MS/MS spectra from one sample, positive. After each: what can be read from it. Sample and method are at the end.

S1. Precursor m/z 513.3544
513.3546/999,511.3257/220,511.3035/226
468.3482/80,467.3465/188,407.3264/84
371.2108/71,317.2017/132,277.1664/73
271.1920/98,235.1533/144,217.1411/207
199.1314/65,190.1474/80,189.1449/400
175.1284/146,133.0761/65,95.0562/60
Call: No annotation. RT 344 s.

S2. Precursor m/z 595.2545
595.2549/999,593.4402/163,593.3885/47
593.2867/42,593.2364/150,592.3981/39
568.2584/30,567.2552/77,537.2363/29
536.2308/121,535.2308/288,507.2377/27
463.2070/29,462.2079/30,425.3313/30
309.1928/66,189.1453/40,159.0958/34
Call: Best ion formula, uncertain: C34H35N4O6+. A better scan would help confirm this. RT 344 s.

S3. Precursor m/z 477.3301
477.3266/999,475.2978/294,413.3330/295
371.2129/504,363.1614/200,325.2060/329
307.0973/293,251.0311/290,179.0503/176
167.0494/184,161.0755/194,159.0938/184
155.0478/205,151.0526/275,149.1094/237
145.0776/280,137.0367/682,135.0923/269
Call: No confident match or formula. RT 346 s.

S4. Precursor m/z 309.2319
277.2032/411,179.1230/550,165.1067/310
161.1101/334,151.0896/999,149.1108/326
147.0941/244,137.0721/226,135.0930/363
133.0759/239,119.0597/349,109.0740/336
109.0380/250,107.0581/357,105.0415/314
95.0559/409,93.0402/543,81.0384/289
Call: Unassigned. RT 347 s.

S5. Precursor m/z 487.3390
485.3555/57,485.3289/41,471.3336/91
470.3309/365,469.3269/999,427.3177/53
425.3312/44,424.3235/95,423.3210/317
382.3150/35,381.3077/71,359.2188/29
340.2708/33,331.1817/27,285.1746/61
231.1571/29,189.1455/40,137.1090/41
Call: Precursor loses H2O to 469.3269, CH2O2 + H2O to 423.3210. RT 351 s.

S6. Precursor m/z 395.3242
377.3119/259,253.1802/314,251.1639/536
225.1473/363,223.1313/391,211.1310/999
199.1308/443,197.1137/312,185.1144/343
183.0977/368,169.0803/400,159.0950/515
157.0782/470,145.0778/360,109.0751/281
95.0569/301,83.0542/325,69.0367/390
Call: Precursor loses H2O to 377.3119. RT 353 s.

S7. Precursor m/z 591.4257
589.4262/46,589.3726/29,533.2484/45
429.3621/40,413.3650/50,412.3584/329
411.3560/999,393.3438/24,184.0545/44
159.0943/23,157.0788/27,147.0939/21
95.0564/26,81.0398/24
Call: Best ion formula, uncertain: C35H59O7+. A better scan would help confirm this. Some main peaks are unassigned, so the spectrum may be mixed. RT 365 s.

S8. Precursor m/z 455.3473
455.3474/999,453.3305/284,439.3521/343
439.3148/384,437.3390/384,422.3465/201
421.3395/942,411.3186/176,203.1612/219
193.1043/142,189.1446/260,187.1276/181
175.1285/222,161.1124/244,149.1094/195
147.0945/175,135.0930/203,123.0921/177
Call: By mass alone: 123.0921 C7H11N2+. RT 365 s.

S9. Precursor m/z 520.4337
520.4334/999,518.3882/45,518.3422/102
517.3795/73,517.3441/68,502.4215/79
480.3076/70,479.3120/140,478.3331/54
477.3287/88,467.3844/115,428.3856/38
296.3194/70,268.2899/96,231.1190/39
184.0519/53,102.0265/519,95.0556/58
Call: Precursor loses H2O to 502.4215. RT 366 s.

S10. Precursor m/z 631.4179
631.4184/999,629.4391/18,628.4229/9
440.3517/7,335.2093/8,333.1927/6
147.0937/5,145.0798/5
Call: Best ion formula, uncertain: C35H60NaO8+. A better scan would help confirm this. RT 367 s.

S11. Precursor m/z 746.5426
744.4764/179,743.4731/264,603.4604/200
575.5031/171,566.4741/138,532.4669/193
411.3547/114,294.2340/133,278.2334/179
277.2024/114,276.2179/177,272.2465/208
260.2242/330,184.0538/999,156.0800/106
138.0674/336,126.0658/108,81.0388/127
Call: By mass alone: 126.0658 C5H8N3O+. RT 374 s.

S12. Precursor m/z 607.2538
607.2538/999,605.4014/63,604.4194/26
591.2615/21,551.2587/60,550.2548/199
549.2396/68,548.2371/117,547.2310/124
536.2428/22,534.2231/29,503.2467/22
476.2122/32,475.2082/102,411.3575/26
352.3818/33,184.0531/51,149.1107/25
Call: Precursor loses C2H4O2 to 547.2310. RT 375 s.

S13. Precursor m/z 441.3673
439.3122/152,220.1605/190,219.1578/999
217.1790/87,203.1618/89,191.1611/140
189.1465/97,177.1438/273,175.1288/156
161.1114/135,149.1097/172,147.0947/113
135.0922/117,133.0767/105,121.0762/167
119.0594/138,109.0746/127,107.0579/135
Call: By mass alone: 121.0762 C7H9N2+. RT 376 s.

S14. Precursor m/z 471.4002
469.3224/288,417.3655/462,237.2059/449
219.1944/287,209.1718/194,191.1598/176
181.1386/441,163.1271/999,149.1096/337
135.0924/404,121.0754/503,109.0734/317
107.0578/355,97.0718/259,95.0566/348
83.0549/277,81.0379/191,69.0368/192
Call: Not annotated. RT 383 s.

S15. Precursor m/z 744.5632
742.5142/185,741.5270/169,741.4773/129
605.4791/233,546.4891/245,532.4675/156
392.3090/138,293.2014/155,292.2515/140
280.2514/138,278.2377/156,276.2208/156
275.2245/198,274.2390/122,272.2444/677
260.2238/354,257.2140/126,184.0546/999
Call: Unassigned. RT 386 s.

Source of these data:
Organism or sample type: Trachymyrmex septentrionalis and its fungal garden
Acquired on: impact HD
Extract: dichloromethane:methanol 2:1
Material: fungus garden
Latitude and longitude as deposited: 39.92 N, 74.52 W
Data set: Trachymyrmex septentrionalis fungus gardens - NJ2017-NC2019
